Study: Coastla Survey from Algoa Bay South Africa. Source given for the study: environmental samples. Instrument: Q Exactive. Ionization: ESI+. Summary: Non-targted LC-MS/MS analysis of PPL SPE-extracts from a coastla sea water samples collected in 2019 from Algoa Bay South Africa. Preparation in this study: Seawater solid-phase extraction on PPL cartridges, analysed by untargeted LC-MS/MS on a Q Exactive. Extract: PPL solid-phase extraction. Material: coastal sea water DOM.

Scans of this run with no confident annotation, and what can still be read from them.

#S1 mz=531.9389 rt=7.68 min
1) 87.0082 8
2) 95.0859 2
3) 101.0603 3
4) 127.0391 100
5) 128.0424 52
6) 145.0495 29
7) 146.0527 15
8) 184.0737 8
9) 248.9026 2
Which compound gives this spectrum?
Fragments with one fitting formula: 127.0391 C6H7O3+, 87.0082 C3H3O3+.

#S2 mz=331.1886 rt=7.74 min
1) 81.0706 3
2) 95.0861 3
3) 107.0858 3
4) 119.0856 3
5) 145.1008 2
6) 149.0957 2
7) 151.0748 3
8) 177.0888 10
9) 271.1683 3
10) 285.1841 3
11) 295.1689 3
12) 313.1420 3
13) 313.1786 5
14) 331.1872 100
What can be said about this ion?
Neutral losses: H2O to 313.1786, 2 H2O to 295.1689, CH2O2 to 285.1841, C2H4O2 to 271.1683. Fragments with one fitting formula: 119.0856 C9H11+, 107.0858 C8H11+, 95.0861 C7H11+, 81.0706 C6H9+.

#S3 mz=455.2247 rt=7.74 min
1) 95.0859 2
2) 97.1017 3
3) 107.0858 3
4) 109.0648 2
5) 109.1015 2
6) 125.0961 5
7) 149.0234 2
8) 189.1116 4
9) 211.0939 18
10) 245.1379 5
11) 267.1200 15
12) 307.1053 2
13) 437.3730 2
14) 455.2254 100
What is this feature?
Ion formula probably C21H36NaO9+.
Fragment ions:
95.0859 C7H11+
97.1017 C7H13+
107.0858 C8H11+
109.0648 C7H9O+
109.1015 C8H13+
125.0961 C8H13O+
149.0234 C8H5O3+
189.1116 C9H17O4+
211.0939 C9H16NaO4+
245.1379 C12H21O5+
267.1200 C12H20NaO5+
455.2254 C21H36NaO9+ (precursor)

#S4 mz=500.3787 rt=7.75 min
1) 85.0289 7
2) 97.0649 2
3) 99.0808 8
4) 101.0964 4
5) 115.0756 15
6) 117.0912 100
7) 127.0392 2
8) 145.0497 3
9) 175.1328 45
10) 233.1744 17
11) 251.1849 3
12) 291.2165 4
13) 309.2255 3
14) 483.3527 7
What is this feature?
Likely PPG (8), CC(O)COC(C)COC(C)COC(C)COC(C)COC(C)COC(C)COC(C)CO (C24H50O9, [M+NH4]+). Likely class: Organooxygen compounds. Estimated probability 0.77.
Fragment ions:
85.0289 C4H5O2+
99.0808 C6H11O+
115.0756 C6H11O2+
117.0912 C6H13O2+
175.1328 C9H19O3+
233.1744 C12H25O4+
483.3527 C24H51O9+ loss of NH3
Candidates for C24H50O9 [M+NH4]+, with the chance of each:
PPG (8), CC(O)COC(C)COC(C)COC(C)COC(C)COC(C)COC(C)COC(C)CO: 77%
OCCCOCCCOCCCOCCCOCCCOCCCOCCCOCCCO: 5%
CC(O)COC(C)COC(C)COC(C)COCC(C)OCC(C)OCC(C)OCC(C)O: 4%
something else: 14%

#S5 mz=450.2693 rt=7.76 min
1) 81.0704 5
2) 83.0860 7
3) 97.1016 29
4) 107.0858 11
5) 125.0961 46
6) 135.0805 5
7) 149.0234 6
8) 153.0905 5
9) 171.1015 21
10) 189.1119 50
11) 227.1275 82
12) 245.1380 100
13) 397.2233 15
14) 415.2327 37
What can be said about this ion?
Ion formula probably C21H40NO9+.
Fragment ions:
81.0704 C6H9+
83.0860 C6H11+
97.1016 C7H13+
107.0858 C8H11+
125.0961 C8H13O+
135.0805 C9H11O+
149.0234 C8H5O3+
153.0905 C9H13O2+
171.1015 C9H15O3+
189.1119 C9H17O4+
227.1275 C12H19O4+
245.1380 C12H21O5+
397.2233 C21H33O7+ loss of 2 H2O + NH3
415.2327 C21H35O8+ loss of H2O + NH3

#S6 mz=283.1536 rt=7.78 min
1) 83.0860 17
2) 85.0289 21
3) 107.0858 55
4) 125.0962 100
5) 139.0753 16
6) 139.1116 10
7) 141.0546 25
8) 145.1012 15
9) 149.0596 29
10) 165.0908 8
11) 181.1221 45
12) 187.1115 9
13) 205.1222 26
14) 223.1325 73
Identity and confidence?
Ion C15H23O5+, likely [M+H]+ of C15H22O5; structure open. Estimated probability 0.89.
Fragment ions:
83.0860 C6H11+
85.0289 C4H5O2+
107.0858 C8H11+
125.0962 C8H13O+
139.0753 C8H11O2+
139.1116 C9H15O+
141.0546 C7H9O3+
145.1012 C11H13+
149.0596 C9H9O2+
165.0908 C10H13O2+
181.1221 C11H17O2+
187.1115 C13H15O+ loss of C2H8O4
205.1222 C13H17O2+ loss of C2H6O3
223.1325 C13H19O3+ loss of C2H4O2

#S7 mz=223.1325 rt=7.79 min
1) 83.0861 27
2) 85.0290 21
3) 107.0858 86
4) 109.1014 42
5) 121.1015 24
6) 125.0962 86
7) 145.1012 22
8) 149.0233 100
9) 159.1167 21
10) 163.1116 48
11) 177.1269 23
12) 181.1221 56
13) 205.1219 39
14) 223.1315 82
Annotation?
Neutral losses: H2O to 205.1219, C2H2O to 181.1221, CH2O2 to 177.1269, C2H4O2 to 163.1116. Fragments with one fitting formula: 163.1116 C11H15O+, 159.1167 C12H15+, 145.1012 C11H13+, 125.0962 C8H13O+, 121.1015 C9H13+, 109.1014 C8H13+, 107.0858 C8H11+, 85.0290 C4H5O2+, 83.0861 C6H11+.

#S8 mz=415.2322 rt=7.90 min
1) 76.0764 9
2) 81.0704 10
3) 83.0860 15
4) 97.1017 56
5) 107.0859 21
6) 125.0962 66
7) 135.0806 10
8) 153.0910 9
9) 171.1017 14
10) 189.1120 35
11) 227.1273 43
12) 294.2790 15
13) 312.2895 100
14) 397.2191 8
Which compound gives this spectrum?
Ion C21H35O8+, likely [M+H]+ of C21H34O8; structure open. Estimated probability 0.77.
Fragment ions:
81.0704 C6H9+
83.0860 C6H11+
97.1017 C7H13+
107.0859 C8H11+
125.0962 C8H13O+
135.0806 C9H11O+
153.0910 C9H13O2+
171.1017 C9H15O3+
189.1120 C9H17O4+
227.1273 C12H19O4+

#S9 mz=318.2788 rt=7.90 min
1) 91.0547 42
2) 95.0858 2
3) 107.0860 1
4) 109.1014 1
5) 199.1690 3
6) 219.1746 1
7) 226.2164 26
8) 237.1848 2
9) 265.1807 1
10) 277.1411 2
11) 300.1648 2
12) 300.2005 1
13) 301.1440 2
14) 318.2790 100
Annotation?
Ion C21H36NO+, likely [M]+ of C21H36NO; structure open. Estimated probability 0.90.
Fragment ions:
91.0547 C7H7+
95.0858 C7H11+
226.2164 C14H28NO+ loss of C7H8
318.2790 C21H36NO+ (precursor)
Candidates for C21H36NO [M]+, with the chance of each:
CC(=O)CCCCCCCCCC[N+](C)(C)Cc1ccccc1 (in silico): 18%
something else: 82%

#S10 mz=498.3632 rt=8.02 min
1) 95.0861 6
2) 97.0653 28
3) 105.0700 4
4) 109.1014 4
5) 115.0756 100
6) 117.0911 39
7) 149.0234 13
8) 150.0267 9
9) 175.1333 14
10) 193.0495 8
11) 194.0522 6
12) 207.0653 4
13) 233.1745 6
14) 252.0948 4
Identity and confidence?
Ion formula probably C24H52NO9+. A better scan would help confirm this. Estimated probability 0.74.
Fragment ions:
95.0861 C7H11+
97.0653 C6H9O+
105.0700 C8H9+
109.1014 C8H13+
115.0756 C6H11O2+
117.0911 C6H13O2+
149.0234 C8H5O3+
175.1333 C9H19O3+
193.0495 C10H9O4+
207.0653 C11H11O4+
233.1745 C12H25O4+

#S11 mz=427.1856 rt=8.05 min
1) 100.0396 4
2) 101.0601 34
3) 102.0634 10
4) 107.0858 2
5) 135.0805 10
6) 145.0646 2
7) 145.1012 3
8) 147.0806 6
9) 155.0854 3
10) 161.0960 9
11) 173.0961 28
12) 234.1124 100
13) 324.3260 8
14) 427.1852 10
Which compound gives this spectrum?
Tentatively CC(C)(c1ccc(OCC2CNC(=O)O2)cc1)c1ccc(OCC2CNC(=O)O2)cc1 (C23H26N2O6, [M+H]+). Estimated probability 0.51.
Fragment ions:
101.0601 C5H9O2+
135.0805 C9H11O+
147.0806 C10H11O+
161.0960 C11H13O+
173.0961 C12H13O+
234.1124 C13H16NO3+
427.1852 C23H27N2O6+ (precursor)
Candidates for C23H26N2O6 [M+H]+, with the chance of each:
CC(C)(c1ccc(OCC2CNC(=O)O2)cc1)c1ccc(OCC2CNC(=O)O2)cc1: 51%
CC(C)(c1ccc(OCC2COC(=N)O2)cc1)c1ccc(OCC2COC(=N)O2)cc1 (in silico): 3%
something else: 46%

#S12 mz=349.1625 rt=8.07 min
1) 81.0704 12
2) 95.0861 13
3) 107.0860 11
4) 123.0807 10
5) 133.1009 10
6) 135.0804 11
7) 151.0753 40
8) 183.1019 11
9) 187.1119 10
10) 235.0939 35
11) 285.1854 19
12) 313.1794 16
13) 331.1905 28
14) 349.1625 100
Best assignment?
Ion formula probably C17H26NaO6+. This ion alone may not settle the call. Estimated probability 0.81.
Fragment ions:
81.0704 C6H9+
95.0861 C7H11+
107.0860 C8H11+
123.0807 C8H11O+
133.1009 C10H13+
135.0804 C9H11O+
151.0753 C9H11O2+
183.1019 C10H15O3+
187.1119 C13H15O+
235.0939 C11H16NaO4+
349.1625 C17H26NaO6+ (precursor)

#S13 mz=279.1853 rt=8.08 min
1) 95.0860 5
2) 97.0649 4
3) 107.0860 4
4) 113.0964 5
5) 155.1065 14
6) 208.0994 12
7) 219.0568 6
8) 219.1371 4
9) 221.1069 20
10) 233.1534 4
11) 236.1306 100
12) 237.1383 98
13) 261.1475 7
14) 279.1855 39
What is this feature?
Ion C19H23N2+, likely [M+H]+ of C19H22N2; structure open. Estimated probability 0.87.
Fragment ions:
95.0860 C7H11+
107.0860 C8H11+
208.0994 C14H12N2+•
221.1069 C15H13N2+ loss of C4H10
236.1306 C16H16N2+•
237.1383 C16H17N2+ loss of C3H6
279.1855 C19H23N2+ (precursor)
Candidates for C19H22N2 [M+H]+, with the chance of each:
CCN(c1ccc(-c2cc3ccccc3[nH]2)cc1)C(C)C (in silico): 10%
something else: 90%

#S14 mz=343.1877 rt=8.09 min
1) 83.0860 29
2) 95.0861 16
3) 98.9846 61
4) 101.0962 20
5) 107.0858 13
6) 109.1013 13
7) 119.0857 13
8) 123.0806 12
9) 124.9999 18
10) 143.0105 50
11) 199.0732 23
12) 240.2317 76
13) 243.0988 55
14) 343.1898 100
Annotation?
Ion formula probably C14H32O7P+. Estimated probability 0.81.
Fragment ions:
83.0860 C6H11+
95.0861 C7H11+
98.9846 H4O4P+
101.0962 C6H13O+
107.0858 C8H11+
109.1013 C8H13+
119.0857 C9H11+
123.0806 C8H11O+
124.9999 C2H6O4P+
143.0105 C2H8O5P+
199.0732 C6H16O5P+
243.0988 C8H20O6P+
343.1898 C14H32O7P+ (precursor)

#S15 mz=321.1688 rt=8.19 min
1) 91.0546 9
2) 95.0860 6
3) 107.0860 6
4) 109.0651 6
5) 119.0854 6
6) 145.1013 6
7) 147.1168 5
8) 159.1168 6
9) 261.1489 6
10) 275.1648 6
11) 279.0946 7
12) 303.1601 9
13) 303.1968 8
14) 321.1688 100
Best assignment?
Ion formula probably C18H25O5+. Estimated probability 0.80.
Fragment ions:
91.0546 C7H7+
95.0860 C7H11+
107.0860 C8H11+
109.0651 C7H9O+
119.0854 C9H11+
145.1013 C11H13+
147.1168 C11H15+
159.1168 C12H15+
261.1489 C16H21O3+ loss of C2H4O2
275.1648 C17H23O3+ loss of CH2O2
303.1601 C18H23O4+ loss of H2O
321.1688 C18H25O5+ (precursor)

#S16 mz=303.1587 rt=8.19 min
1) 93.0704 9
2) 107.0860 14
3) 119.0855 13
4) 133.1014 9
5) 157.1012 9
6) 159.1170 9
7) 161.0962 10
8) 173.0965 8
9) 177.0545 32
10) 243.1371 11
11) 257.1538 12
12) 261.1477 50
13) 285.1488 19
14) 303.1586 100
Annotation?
The ion is C18H23O4+. Estimated probability 0.99.
Fragment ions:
93.0704 C7H9+
107.0860 C8H11+
119.0855 C9H11+
133.1014 C10H13+
157.1012 C12H13+
159.1170 C12H15+
161.0962 C11H13O+
173.0965 C12H13O+
177.0545 C10H9O3+
257.1538 C17H21O2+ loss of CH2O2
285.1488 C18H21O3+ loss of H2O
303.1586 C18H23O4+ (precursor)

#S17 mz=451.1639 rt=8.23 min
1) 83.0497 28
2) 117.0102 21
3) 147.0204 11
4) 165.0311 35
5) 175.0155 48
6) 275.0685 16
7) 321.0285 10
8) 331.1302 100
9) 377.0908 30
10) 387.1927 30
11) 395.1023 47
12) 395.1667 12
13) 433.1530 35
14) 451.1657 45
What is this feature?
Ion formula probably C19H33O8P2+. Estimated probability 0.61.
Fragment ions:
83.0497 C5H7O+
147.0204 C5H8O3P+
165.0311 C5H10O4P+
175.0155 C6H8O4P+
321.0285 C11H15O7P2+
377.0908 C15H23O7P2+ loss of C4H10O
395.1023 C15H25O8P2+ loss of C4H8
451.1657 C19H33O8P2+ (precursor)

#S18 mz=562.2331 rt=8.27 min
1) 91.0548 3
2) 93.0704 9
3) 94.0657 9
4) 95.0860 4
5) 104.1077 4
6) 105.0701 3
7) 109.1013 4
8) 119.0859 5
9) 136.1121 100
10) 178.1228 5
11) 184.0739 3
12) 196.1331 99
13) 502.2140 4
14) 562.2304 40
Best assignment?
Tentative formulas, best first: C21H40NO16+, score 0.83; C34H32N3O5+, score 0.13. If C21H40NO16+: fragments: 196.1331 C11H18NO2+, 178.1228 C11H16NO+, 136.1121 C9H14N+, 119.0859 C9H11+, 95.0860 C7H11+, 94.0657 C6H8N+, 93.0704 C7H9+.

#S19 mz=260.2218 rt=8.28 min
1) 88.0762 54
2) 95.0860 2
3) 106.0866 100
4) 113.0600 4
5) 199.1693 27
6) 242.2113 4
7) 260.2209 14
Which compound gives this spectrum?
Likely N,N-bis(2-hydroxyethyl)decanamide, CCCCCCCCCC(=O)N(CCO)CCO (C14H29NO3, [M+H]+). Likely class: Fatty Acyls. Estimated probability 0.77.
Fragment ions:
88.0762 C4H10NO+
106.0866 C4H12NO2+ (*N(CCO)CCO)
113.0600 C6H9O2+
199.1693 C12H23O2+ loss of C2H7NO
242.2113 C14H28NO2+ loss of H2O
260.2209 C14H30NO3+ (precursor)
Candidates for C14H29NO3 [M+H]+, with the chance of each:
N,N-bis(2-hydroxyethyl)decanamide, CCCCCCCCCC(=O)N(CCO)CCO: 77%
something else: 23%

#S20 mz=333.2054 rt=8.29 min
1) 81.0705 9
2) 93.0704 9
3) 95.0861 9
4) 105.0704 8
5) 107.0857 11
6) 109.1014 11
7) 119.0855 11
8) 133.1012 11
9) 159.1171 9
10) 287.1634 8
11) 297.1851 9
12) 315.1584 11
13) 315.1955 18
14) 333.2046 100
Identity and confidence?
Neutral losses: H2O to 315.1955, 2 H2O to 297.1851, C2H6O to 287.1634. Fragments with one fitting formula: 159.1171 C12H15+, 133.1012 C10H13+, 119.0855 C9H11+, 109.1014 C8H13+, 107.0857 C8H11+, 105.0704 C8H9+, 95.0861 C7H11+, 93.0704 C7H9+, 81.0705 C6H9+.

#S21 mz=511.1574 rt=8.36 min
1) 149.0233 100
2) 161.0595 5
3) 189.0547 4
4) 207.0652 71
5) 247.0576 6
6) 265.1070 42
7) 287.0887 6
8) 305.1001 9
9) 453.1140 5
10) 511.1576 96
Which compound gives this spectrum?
[M+Na]+ of C25H28O10; a weak lead is CC(O)COC(=O)c1ccc(C(=O)OCC(C)OC(=O)c2ccc(C(=O)OCC(C)O)cc2)cc1 or something close to it. Estimated probability 0.50.
Fragment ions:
149.0233 C8H5O3+
161.0595 C10H9O2+
189.0547 C11H9O3+
207.0652 C11H11O4+
247.0576 C11H12NaO5+
265.1070 C14H17O5+
287.0887 C14H16NaO5+
305.1001 C14H18NaO6+
511.1576 C25H28NaO10+ (precursor)
Candidates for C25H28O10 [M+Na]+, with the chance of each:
CC(O)COC(=O)c1ccc(C(=O)OCC(C)OC(=O)c2ccc(C(=O)OCC(C)O)cc2)cc1: 25%
CC(O)COC(=O)c1ccccc1C(=O)OCC(C)OC(=O)c1ccccc1C(=O)OCC(C)O (in silico): 6%
something else: 69%

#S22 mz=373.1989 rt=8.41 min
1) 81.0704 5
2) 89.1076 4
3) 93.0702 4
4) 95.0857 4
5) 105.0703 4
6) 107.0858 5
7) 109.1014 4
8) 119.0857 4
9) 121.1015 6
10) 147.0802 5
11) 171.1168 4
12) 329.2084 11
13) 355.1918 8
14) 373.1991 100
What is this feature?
Ion formula probably C20H30NaO5+. A better scan would help confirm this. Estimated probability 0.57.
Fragment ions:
81.0704 C6H9+
93.0702 C7H9+
95.0857 C7H11+
105.0703 C8H9+
107.0858 C8H11+
109.1014 C8H13+
119.0857 C9H11+
121.1015 C9H13+
147.0802 C10H11O+
171.1168 C13H15+
329.2084 C19H30NaO3+ loss of CO2
373.1991 C20H30NaO5+ (precursor)
Candidates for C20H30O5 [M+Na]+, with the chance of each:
Andrographolide, C=C1CCC2C(C)(CO)C(O)CCC2(C)C1CC=C1C(=O)OCC1O: 18%
C=C1CCC2C(C)(CO)C(O)CCC2(C)C1CC(O)C1=CCOC1=O: 3%
something else: 79%

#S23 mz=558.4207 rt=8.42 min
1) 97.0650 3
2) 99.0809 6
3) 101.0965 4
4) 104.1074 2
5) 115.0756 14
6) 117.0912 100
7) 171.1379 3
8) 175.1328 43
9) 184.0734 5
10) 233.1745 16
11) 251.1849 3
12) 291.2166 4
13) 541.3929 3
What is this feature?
Tentatively PPG (9), CC(O)COC(C)COC(C)COC(C)COC(C)COC(C)COC(C)COC(C)COC(C)CO (C27H56O10, [M+NH4]+). Likely class: Organooxygen compounds. Estimated probability 0.67.
Fragment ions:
99.0809 C6H11O+
115.0756 C6H11O2+
117.0912 C6H13O2+
175.1328 C9H19O3+
233.1745 C12H25O4+
291.2166 C15H31O5+
Candidates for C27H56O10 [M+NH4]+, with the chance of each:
PPG (9), CC(O)COC(C)COC(C)COC(C)COC(C)COC(C)COC(C)COC(C)COC(C)CO: 67%
something else: 33%

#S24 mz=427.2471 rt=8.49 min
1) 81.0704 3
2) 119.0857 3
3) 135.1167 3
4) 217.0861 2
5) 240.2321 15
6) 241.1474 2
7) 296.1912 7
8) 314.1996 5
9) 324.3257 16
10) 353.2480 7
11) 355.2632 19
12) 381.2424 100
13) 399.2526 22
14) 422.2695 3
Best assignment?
Neutral losses: CO to 399.2526, CH2O2 to 381.2424.

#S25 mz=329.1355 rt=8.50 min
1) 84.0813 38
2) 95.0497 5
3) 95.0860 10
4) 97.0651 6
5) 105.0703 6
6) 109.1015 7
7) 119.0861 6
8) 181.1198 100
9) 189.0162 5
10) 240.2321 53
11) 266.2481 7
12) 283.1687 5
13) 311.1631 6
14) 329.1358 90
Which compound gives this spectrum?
Fragments with one fitting formula: 119.0861 C9H11+, 109.1015 C8H13+, 105.0703 C8H9+, 97.0651 C6H9O+, 95.0860 C7H11+, 95.0497 C6H7O+, 84.0813 C5H10N+.

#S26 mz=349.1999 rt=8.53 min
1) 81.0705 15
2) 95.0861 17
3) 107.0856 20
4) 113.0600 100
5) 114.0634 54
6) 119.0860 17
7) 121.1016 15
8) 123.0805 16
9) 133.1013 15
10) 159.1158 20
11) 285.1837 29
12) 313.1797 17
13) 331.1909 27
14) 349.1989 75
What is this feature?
Neutral losses: H2O to 331.1909, 2 H2O to 313.1797, CH2O2 + H2O to 285.1837. Fragments with one fitting formula: 133.1013 C10H13+, 123.0805 C8H11O+, 121.1016 C9H13+, 119.0860 C9H11+, 113.0600 C6H9O2+, 107.0856 C8H11+, 95.0861 C7H11+, 81.0705 C6H9+.

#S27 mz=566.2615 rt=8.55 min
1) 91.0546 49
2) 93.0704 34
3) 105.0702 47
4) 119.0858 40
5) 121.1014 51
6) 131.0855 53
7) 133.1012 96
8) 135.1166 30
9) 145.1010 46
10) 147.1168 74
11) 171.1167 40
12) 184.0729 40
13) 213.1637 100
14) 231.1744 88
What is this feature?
Fragments with one fitting formula: 171.1167 C13H15+, 147.1168 C11H15+, 145.1010 C11H13+, 135.1166 C10H15+, 133.1012 C10H13+, 131.0855 C10H11+, 121.1014 C9H13+, 119.0858 C9H11+, 105.0702 C8H9+, 93.0704 C7H9+, 91.0546 C7H7+.

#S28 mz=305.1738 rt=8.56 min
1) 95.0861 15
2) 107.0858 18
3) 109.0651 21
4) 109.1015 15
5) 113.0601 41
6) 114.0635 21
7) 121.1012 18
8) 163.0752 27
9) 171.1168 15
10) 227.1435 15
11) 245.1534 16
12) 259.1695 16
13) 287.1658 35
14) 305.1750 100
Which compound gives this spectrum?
Ion formula probably C18H25O4+. Estimated probability 0.84.
Fragment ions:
95.0861 C7H11+
107.0858 C8H11+
109.0651 C7H9O+
109.1015 C8H13+
113.0601 C6H9O2+
121.1012 C9H13+
163.0752 C10H11O2+
171.1168 C13H15+
227.1435 C16H19O+ loss of C2H6O3
245.1534 C16H21O2+ loss of C2H4O2
259.1695 C17H23O2+ loss of CH2O2
305.1750 C18H25O4+ (precursor)

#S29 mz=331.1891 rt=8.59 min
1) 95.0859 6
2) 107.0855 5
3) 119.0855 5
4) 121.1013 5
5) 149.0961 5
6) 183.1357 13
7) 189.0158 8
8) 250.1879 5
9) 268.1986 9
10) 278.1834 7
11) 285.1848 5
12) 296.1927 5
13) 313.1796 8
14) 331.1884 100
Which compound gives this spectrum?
Neutral losses: H2O to 313.1796, CH2O2 to 285.1848. Fragments with one fitting formula: 149.0961 C10H13O+, 121.1013 C9H13+, 119.0855 C9H11+, 107.0855 C8H11+, 95.0859 C7H11+.
